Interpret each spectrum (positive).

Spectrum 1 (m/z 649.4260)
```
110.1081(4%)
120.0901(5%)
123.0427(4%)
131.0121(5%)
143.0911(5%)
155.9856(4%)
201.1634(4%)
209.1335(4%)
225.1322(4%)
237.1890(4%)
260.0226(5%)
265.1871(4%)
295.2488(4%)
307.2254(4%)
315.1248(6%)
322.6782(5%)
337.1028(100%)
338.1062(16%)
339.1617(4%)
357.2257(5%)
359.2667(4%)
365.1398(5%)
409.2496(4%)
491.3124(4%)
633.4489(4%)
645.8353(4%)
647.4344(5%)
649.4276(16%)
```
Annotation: Tentative composition C32H66KO10+. This ion alone may not settle the call. RT 7.3 min.
Peak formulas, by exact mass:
  123.0427 C7H7O2+
  201.1634 C15H21+
  209.1335 C16H17+
  315.1248 C11H23O10+
  649.4276 precursor

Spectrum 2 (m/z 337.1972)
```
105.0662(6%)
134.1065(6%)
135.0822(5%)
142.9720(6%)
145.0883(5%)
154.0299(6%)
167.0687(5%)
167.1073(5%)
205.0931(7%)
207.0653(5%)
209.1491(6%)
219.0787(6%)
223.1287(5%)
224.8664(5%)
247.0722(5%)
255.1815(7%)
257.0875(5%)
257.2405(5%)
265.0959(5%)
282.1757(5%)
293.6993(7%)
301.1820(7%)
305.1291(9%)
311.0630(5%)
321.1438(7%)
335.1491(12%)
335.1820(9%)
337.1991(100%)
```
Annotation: Tentative composition C17H30NaO5+. The call may need more than this one scan. RT 3.3 min.

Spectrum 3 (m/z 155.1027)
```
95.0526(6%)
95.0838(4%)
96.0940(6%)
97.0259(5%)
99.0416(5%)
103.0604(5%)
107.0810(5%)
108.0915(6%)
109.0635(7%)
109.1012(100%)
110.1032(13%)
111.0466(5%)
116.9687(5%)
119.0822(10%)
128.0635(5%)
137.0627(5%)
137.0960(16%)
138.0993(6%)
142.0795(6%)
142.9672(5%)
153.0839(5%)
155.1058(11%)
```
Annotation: Tentative composition C7H16NaO2+. A better scan would help confirm this. RT 4.3 min.

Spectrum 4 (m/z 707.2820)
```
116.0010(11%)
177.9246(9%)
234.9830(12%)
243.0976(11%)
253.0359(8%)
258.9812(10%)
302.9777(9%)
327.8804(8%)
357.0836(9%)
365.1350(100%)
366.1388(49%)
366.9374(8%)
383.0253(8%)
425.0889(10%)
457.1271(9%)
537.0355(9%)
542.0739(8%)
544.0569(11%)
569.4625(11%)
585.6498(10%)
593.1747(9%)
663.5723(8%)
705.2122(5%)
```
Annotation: Tentatively Di(propylene glycol) dibenzoate, CC(COCC(C)OC(=O)c1ccccc1)OC(=O)c1ccccc1 (C20H22O5, [2M+Na]+). This ion alone may not settle the call. RT 0.5 min.
Peak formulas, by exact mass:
  425.0889 C22H17O9+
  593.1747 C33H30NaO9+

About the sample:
Species: Homo sapiens
Acquired on: maXis
Study design: Skin swabs from two human subjects were collected over a grid of body sites and time points to map molecules across the skin surface. Beauty products, chemical standards, cosmetic ingredients, human cells and microbe extracts were run as references for molecular networking.
Material: skin swab
Project: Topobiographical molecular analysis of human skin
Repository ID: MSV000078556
